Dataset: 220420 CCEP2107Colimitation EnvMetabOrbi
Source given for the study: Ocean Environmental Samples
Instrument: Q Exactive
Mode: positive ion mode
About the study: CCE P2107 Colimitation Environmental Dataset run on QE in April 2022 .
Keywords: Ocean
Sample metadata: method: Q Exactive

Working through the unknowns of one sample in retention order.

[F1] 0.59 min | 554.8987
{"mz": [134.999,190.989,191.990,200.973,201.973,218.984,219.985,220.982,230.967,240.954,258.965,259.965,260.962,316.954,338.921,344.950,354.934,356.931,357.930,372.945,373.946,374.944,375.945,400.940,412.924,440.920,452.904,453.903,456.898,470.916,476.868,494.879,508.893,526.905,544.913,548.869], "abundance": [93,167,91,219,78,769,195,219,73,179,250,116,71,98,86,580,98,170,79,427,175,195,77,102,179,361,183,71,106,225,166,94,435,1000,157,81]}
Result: Reads as inorganic or metal-containing ion. Estimated probability 0.80.

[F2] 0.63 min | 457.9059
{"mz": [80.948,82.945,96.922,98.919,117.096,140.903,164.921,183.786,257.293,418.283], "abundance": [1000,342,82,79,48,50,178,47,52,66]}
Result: Reads as inorganic or metal-containing ion. Estimated probability 0.65.

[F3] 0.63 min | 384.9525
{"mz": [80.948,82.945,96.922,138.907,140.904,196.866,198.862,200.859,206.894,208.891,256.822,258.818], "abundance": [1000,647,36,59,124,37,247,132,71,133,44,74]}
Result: Reads as inorganic or metal-containing ion. Estimated probability 0.65.

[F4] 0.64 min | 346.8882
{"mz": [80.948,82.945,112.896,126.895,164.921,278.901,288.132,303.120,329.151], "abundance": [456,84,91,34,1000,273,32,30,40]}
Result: Reads as inorganic or metal-containing ion. Estimated probability 0.80.

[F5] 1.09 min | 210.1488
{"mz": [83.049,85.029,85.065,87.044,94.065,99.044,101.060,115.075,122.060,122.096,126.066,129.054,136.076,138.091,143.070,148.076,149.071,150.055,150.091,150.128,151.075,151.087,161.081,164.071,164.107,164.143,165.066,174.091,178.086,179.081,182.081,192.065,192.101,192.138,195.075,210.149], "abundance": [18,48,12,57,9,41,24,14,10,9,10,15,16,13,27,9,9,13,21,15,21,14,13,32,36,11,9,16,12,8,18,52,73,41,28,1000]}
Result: Ion formula C12H20NO2+; adduct and structure open. Estimated probability 0.99.
Assigned peaks: 83.049 = C5H7O+; 85.029 = C4H5O2+; 85.065 = C5H9O+; 87.044 = C4H7O2+; 94.065 = C6H8N+; 99.044 = C5H7O2+; 101.060 = C5H9O2+; 115.075 = C6H11O2+; 122.060 = C7H8NO+; 122.096 = C8H12N+; 136.076 = C8H10NO+; 138.091 = C8H12NO+; 148.076 = C9H10NO+; 150.091 = C9H12NO+; 150.128 = C10H16N+; 151.075 = C9H11O2+; 164.107 = C10H14NO+; 164.143 = C11H18N+; 192.138 = C12H18NO+; 210.149 = C12H20NO2+ precursor

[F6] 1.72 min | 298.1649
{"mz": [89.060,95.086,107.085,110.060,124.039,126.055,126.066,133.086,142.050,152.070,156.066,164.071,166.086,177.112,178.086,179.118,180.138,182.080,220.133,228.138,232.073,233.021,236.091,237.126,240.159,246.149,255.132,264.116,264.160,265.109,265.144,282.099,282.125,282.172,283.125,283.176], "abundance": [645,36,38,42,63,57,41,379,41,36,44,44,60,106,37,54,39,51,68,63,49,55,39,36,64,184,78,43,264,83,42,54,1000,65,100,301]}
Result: Tentative composition C15H24NO5+. Another ion of the same compound would help confirm this.

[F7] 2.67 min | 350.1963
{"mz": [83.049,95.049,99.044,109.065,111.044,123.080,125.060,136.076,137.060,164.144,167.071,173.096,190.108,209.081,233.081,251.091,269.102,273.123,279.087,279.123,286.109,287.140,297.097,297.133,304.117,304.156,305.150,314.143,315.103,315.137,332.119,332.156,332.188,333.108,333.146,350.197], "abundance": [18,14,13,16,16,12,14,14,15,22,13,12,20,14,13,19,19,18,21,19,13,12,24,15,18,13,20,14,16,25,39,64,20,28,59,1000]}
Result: Low-mass fragments fit 167.071 C9H11O3+, 164.144 C11H18N+, 137.060 C8H9O2+, 136.076 C8H10NO+, 125.060 C7H9O2+, 123.080 C8H11O+, 111.044 C6H7O2+, 109.065 C7H9O+, 99.044 C5H7O2+, 95.049 C6H7O+, 83.049 C5H7O+. No formula scored well. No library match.

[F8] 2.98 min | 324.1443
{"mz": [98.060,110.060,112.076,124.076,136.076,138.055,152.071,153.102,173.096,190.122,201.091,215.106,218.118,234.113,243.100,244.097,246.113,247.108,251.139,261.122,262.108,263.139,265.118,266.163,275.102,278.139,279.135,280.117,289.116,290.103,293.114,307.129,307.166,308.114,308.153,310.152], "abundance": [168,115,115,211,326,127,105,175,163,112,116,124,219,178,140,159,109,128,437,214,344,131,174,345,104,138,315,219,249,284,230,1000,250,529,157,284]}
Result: Tentative composition C16H22NO6+.
